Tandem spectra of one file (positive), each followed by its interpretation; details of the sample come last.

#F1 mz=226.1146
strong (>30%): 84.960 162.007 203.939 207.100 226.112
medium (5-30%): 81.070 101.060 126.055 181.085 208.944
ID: By mass alone: 101.060 C5H9O2+. Elutes at 1.2 min.

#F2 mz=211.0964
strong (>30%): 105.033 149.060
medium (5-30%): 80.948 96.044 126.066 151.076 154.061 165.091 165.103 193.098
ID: C11H15O4+; most likely C11H14O4 as [M+H]+. No structure assigned. This scan alone may not settle the call. Elutes at 1.2 min.
Structure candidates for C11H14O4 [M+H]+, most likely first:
- 0.22 2-(2-Hydroxyethoxy)ethyl benzoate, O=C(OCCOCCO)c1ccccc1
- 0.05 3-(1,4-dioxaspiro[4.5]dec-7-en-7-yl)prop-2-enoic acid, O=C(O)C=CC1=CCCC2(C1)OCCO2
- 0.73 none of these

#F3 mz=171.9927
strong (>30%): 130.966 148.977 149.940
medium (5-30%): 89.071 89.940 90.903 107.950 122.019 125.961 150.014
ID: Likely inorganic or metal-containing ion. Elutes at 1.3 min.

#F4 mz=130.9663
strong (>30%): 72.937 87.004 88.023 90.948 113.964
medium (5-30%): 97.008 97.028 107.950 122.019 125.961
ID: Likely iron adduct ion: FeC2H5NO2+. Elutes at 1.3 min.

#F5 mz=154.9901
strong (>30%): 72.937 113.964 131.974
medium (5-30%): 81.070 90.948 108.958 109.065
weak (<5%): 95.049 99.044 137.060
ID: Likely inorganic or metal-containing ion. Elutes at 1.3 min.

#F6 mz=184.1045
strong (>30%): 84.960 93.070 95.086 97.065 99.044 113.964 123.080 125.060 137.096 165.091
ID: Tentative composition C10H15O3+. What was isolated is the M+1 isotope of that ion. Elutes at 1.3 min.

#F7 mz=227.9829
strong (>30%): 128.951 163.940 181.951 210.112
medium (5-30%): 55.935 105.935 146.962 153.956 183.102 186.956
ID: Likely inorganic or metal-containing ion. Elutes at 1.4 min.

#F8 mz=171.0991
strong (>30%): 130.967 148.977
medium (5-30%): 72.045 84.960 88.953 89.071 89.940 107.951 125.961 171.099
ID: Composition C7H16NaO3+; not identified further. This ion alone may not settle the call. Much of the strong signal is not assigned to this ion. Elutes at 1.4 min.

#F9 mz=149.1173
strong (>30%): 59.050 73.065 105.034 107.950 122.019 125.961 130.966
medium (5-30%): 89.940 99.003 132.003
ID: Peaks explained: 73.065 C4H9O+, 59.050 C3H7O+. C7H17O3+; most likely C7H16O3 as [M+H]+. No structure assigned. Elutes at 1.4 min.

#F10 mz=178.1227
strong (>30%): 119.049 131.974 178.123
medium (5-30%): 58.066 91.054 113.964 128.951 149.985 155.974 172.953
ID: Mass differences fit C3H9N to 119.049. Main product ions: 119.049 C8H7O+, 91.054 C7H7+, 58.066 C3H8N+. Composition C11H16NO+; not identified further. Elutes at 1.4 min.

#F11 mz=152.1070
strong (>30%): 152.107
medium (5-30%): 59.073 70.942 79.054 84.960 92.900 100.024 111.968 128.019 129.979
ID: Composition C9H14NO+; not identified further. Elutes at 1.4 min.

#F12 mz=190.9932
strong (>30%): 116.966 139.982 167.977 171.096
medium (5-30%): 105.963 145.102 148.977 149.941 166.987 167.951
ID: Likely inorganic or metal-containing ion. Elutes at 1.4 min.

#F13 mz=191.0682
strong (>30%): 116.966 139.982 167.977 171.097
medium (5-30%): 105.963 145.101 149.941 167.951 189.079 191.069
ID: Tentative composition C9H12NaO3+. This ion alone may not settle the call. Much of the strong signal is not assigned to this ion. Elutes at 1.4 min.

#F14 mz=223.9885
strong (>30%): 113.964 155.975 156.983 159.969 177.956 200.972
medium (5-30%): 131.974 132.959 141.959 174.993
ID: Likely inorganic or metal-containing ion. Elutes at 1.5 min.

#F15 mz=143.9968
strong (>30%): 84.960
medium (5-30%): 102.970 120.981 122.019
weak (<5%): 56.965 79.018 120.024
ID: Likely inorganic or metal-containing ion. Elutes at 1.5 min.

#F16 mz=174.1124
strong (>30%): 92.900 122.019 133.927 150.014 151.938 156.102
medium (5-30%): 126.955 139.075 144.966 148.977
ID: Mass differences fit H2O to 156.102, H2O + NH3 to 139.075. Main product ions: 156.102 C8H14NO2+, 139.075 C8H11O2+. Composition C8H16NO3+; not identified further. Much of the strong signal is not assigned to this ion. Elutes at 1.5 min.

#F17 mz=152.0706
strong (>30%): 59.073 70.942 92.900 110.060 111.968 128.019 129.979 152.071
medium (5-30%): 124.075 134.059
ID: Mass differences fit H2O to 134.059, CO to 124.075, C2H2O to 110.060. Main product ions: 134.059 C8H8NO+, 124.075 C7H10NO+, 110.060 C6H8NO+. C8H10NO2+; most likely C8H9NO2 as [M+H]+. No structure assigned. Elutes at 1.5 min.

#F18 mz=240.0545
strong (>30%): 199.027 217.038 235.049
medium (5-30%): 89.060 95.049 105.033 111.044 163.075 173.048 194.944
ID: Likely metal adduct ion. Elutes at 1.5 min.

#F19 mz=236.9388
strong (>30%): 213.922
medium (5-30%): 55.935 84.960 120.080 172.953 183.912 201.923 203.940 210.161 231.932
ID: Likely inorganic or metal-containing ion. Elutes at 1.5 min.

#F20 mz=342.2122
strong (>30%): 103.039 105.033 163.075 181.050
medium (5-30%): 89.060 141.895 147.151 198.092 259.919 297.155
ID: Mass differences fit C2H7N to 297.155. C14H32NO8+; most likely C14H28O8 as [M+NH4]+. No structure assigned. This scan alone may not settle the call. Elutes at 1.6 min.

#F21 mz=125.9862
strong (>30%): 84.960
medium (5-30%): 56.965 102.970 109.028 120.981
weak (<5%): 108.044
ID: Likely calcium adduct ion: CaC3H4NO2+. Elutes at 1.6 min.

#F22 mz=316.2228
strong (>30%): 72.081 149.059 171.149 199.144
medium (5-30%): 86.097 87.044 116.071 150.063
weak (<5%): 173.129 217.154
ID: Tentatively CC(C)C(N)C(=O)NC(C(=O)NC(C(=O)O)C(C)C)C(C)C or a related isomer (C15H29N3O4, [M+H]+). Elutes at 1.6 min.
Structure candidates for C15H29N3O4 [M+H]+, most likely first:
- 0.69 CC(C)C(N)C(=O)NC(C(=O)NC(C(=O)O)C(C)C)C(C)C
- 0.31 none of these

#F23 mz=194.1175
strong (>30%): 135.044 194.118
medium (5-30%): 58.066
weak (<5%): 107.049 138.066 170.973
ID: Mass differences fit C3H9N to 135.044. Main product ions: 135.044 C8H7O2+, 107.049 C7H7O+, 58.066 C3H8N+. Tentatively (4-carboxyphenyl)methyl-trimethylazanium, C[N+](C)(C)Cc1ccc(C(=O)O)cc1 or a related isomer (C11H16NO2, [M]+). Elutes at 1.6 min.
Structure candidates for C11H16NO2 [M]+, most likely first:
- 0.34 (4-carboxyphenyl)methyl-trimethylazanium, C[N+](C)(C)Cc1ccc(C(=O)O)cc1
- 0.06 (3-carboxyphenyl)methyl-trimethylazanium, C[N+](C)(C)Cc1cccc(C(=O)O)c1
- 0.60 none of these

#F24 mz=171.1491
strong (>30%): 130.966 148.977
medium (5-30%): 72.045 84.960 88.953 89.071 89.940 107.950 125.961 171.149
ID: Peaks explained: 89.071 C3H9N2O+, 72.045 C3H6NO+. Tentative composition C9H19N2O+. Much of the strong signal is not assigned to this ion. Elutes at 1.6 min.

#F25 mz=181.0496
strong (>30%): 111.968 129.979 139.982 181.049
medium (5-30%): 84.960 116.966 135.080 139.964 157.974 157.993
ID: Tentative composition C9H9O4+. This ion alone may not settle the call. Much of the strong signal is not assigned to this ion. Elutes at 1.6 min.

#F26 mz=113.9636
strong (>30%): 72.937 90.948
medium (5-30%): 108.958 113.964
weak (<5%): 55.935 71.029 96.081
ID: Likely iron adduct ion: FeC2H4NO+. Elutes at 1.6 min.

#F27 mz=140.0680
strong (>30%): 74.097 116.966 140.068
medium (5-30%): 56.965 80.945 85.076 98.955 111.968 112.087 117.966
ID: Tentative composition C5H11NNaO2+. This spectrum alone may not be enough to confirm it. Much of the strong signal is not assigned to this ion. Elutes at 1.6 min.

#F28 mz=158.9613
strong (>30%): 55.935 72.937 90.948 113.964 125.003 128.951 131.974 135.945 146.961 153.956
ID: Likely inorganic or metal-containing ion. Elutes at 1.6 min.

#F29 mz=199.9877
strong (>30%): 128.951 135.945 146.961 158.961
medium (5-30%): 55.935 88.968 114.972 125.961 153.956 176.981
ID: Likely inorganic or metal-containing ion. Elutes at 1.6 min.

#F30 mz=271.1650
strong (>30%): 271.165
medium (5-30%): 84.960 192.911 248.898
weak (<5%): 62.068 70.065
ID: Composition C13H23N2O4+; not identified further. This scan alone may not settle the call. Elutes at 1.6 min.

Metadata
Source: Homo sapiens
Mass spectrometer: Q Exactive
Preparation in this study: Swabs extracted with 100% water, 50% or 90% ethanol, or 50% or 90% methanol; C18 reversed-phase UHPLC, Q Exactive, positive mode LC-MS/MS.
Sample metadata: dilution factor: DF10; material: feces; method: C18 RP-UHPLC Q Exactive positive; dose: 10 mg feces
Data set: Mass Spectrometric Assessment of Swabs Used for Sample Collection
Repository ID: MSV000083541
